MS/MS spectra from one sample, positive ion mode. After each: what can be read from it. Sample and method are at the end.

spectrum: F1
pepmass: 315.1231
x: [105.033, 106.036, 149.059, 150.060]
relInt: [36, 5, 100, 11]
[M+H]+ of C18H18O5; best candidate, uncertain: Diethylene glycol dibenzoate, O=C(OCCOCCOC(=O)c1ccccc1)c1ccccc1. It comes off at 69 s.
Possible structures for C18H18O5 [M+H]+ (probability): Diethylene glycol dibenzoate, O=C(OCCOCCOC(=O)c1ccccc1)c1ccccc1 0.59 | not listed 0.41
Peaks: 105.033 C7H5O+ | 149.059 C9H9O2+

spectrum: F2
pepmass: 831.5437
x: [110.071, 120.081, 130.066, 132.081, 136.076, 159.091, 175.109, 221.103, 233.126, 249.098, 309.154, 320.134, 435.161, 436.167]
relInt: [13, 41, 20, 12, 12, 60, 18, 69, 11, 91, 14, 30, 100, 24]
Fragments with one fitting formula: 132.081 C9H10N+, 130.066 C9H8N+, 120.081 C8H10N+. Possible markers: 130.066 (indole methylene), 120.081 (phenylalanine immonium). No formula scored well. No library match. It comes off at 228 s.

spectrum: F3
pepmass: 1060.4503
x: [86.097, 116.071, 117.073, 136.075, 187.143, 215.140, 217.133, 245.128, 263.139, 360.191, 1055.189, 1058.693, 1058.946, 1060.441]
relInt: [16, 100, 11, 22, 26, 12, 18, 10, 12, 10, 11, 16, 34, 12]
Fragments with one fitting formula: 116.071 C5H10NO2+, 86.097 C5H12N+. Possible markers: 86.097 (leucine or isoleucine immonium). No formula scored well. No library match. It comes off at 277 s.

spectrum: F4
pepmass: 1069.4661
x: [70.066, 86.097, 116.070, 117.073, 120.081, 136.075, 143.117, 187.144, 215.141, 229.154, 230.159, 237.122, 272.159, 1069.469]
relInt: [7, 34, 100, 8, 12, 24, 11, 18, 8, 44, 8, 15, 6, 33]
Fragments with one fitting formula: 120.081 C8H10N+, 116.070 C5H10NO2+, 86.097 C5H12N+, 70.066 C4H8N+. Possible markers: 86.097 (leucine or isoleucine immonium). No formula scored well. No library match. It comes off at 284 s.

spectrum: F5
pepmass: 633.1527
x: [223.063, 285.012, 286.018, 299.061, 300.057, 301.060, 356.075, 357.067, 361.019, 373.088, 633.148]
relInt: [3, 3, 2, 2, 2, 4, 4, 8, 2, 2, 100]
Reads as siloxane background ion. It comes off at 540 s.

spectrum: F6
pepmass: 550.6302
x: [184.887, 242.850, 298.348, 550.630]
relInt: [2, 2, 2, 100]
Reads as inorganic or metal-containing ion. It comes off at 559 s.

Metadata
Organism: Solanum tuberosum
Instrument: maXis
Preparation in this study: C18 reversed-phase UHPLC on a Bruker maXis Impact, positive polarity, LC-MS and LC-MS/MS.
Study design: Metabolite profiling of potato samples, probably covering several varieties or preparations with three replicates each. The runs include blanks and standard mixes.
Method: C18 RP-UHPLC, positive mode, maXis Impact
Project: Food potato 2018
Keywords: Food, potato
